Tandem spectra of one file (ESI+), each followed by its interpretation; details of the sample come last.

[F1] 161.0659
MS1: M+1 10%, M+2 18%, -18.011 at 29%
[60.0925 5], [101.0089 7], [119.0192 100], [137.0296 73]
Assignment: Reads as magnesium adduct ion (MgC5H13O4+). Confidence 0.81. Retention time: 0.1 min.

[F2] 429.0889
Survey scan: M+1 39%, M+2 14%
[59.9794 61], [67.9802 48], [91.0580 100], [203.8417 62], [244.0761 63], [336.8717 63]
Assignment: Reads as inorganic or metal-containing ion. Confidence 0.65. Retention time: 0.1 min.

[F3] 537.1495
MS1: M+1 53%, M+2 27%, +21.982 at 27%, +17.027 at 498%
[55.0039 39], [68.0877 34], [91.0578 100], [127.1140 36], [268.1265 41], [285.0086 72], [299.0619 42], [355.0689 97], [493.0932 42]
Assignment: Reads as siloxane background ion. Confidence 0.95. Retention time: 0.1 min.

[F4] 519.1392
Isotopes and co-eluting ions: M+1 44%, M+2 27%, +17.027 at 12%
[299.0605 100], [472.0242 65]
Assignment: Reads as siloxane background ion. This scan alone may not settle the call. Confidence 0.93. Retention time: 0.1 min.

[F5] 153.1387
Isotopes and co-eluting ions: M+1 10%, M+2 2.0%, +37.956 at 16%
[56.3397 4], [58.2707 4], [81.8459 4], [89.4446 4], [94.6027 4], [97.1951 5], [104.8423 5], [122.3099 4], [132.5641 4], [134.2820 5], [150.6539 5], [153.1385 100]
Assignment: The ion is C9H17N2+. This scan alone may not settle the call. Retention time: 0.1 min.

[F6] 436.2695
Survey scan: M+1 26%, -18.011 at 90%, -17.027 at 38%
[97.1068 25], [107.1364 26], [209.1170 100] [C12H17O3+], [291.3315 33], [361.2009 27] [C21H29O5+], [409.1423 32]
Assignment: Ion formula probably C24H38NO6+. Confidence 0.52. Retention time: 0.1 min.
Ranked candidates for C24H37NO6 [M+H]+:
  CNCCOC(=O)C=C1CCC2C(C(=O)CC3C2(C)CCC(O)C3(C)C(=O)OC)C1C 10%
  other 90%

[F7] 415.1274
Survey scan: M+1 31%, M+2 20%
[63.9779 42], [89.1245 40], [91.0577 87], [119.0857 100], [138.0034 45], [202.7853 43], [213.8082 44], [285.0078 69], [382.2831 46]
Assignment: Reads as siloxane background ion. This scan alone may not settle the call. Confidence 0.93. Retention time: 0.1 min.

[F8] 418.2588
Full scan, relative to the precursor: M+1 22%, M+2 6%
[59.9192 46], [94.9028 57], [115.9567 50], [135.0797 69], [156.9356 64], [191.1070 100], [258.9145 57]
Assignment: Ion formula probably C24H36NO5+. This scan alone may not settle the call. Much of the strong signal is not assigned to this ion. Retention time: 0.1 min.

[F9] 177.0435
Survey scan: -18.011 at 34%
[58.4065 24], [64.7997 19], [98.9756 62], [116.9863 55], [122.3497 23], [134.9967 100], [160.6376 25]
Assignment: Reads as calcium adduct ion (CaC5H13O4+). Confidence 0.96. Retention time: 0.1 min.

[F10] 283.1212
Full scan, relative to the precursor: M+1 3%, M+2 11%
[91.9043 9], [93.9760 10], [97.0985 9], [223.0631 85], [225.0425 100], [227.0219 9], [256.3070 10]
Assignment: Reads as siloxane background ion. Confidence 0.95. Retention time: 0.1 min.

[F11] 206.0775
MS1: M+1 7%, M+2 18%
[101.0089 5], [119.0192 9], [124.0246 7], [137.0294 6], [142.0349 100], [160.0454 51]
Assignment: Reads as magnesium adduct ion (MgC8H12N3O2+). Confidence 0.63. Retention time: 0.1 min.

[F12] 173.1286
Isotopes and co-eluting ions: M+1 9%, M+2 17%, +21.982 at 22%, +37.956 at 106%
[55.0830 20], [58.9940 21], [76.0764 60] [C3H10NO+], [106.0883 26], [130.1225 33] [C7H16NO+], [146.1178 29] [C7H16NO2+], [155.1170 41], [173.1291 100] [C8H17N2O2+ precursor]
Assignment: The ion is C8H17N2O2+. This scan alone may not settle the call. Confidence 0.97. Retention time: 0.1 min.

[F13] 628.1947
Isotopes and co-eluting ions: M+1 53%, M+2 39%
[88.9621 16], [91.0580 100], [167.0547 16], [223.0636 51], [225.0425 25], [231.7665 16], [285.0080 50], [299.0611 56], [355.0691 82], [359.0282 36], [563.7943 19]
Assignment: Reads as siloxane background ion. Confidence 0.95. Retention time: 0.1 min.

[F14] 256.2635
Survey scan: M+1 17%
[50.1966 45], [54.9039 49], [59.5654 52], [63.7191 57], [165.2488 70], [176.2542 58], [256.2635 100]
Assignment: Ion formula probably C16H34NO+. This scan alone may not settle the call. Much of the strong signal is not assigned to this ion. Retention time: 0.1 min.

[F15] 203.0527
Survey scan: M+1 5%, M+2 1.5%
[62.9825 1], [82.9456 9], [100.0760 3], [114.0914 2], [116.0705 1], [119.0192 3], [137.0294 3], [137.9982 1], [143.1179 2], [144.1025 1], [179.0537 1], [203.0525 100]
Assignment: Reads as inorganic or metal-containing ion. This scan alone may not settle the call. Confidence 0.78. Retention time: 0.2 min.

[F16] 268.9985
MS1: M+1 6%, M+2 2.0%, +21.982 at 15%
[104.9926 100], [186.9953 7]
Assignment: Reads as salt cluster ion (C6H9O6Na4+). Confidence 0.97. Retention time: 0.2 min.

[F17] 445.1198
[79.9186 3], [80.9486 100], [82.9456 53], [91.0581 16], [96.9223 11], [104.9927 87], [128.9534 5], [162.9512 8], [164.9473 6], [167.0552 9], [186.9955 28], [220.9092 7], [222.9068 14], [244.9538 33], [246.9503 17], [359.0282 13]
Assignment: Ion formula probably C20H26KN2O5S+. This scan alone may not settle the call. Much of the strong signal is not assigned to this ion. The spectrum may be mixed. Retention time: 0.2 min.

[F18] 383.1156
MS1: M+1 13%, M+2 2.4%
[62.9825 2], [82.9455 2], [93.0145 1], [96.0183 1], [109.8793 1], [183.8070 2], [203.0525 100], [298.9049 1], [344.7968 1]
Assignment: Ranked ion formulas (unconfirmed): C12H24NaO12+, score 0.19. Precursor loses C6H12O6 to 203.0525. Retention time: 0.2 min.

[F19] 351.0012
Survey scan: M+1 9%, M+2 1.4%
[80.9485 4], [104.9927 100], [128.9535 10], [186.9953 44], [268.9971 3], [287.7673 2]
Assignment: Reads as salt cluster ion (C8H12O8Na5+). Confidence 0.97. Retention time: 0.2 min.

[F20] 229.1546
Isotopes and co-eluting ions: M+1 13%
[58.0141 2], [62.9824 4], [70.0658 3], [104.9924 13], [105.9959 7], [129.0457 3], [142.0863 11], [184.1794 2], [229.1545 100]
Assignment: The ion is C11H21N2O3+. This scan alone may not settle the call. Retention time: 0.2 min.

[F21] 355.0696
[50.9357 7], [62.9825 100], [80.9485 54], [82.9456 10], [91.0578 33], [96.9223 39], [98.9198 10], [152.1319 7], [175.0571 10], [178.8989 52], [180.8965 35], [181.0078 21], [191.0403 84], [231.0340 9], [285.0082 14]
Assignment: Reads as siloxane background ion. This scan alone may not settle the call. Confidence 0.93. The spectrum may be mixed. Retention time: 0.2 min.

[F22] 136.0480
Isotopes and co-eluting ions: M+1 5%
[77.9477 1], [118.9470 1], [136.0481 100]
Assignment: Ion formula probably C4H7N3NaO+. Another ion of the same compound would help confirm this. Retention time: 0.2 min.

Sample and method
Source: Homo sapiens
Instrument: Thermo Scientific Q Exactive Orbitrap
Method: lipidomics positive mode
Material: cerebrospinal fluid
Treatment: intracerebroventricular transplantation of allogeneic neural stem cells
Time: 1 month after transplantation
Clinical group: secondary progressive multiple sclerosis
Sample metadata: time group: FU1
Project: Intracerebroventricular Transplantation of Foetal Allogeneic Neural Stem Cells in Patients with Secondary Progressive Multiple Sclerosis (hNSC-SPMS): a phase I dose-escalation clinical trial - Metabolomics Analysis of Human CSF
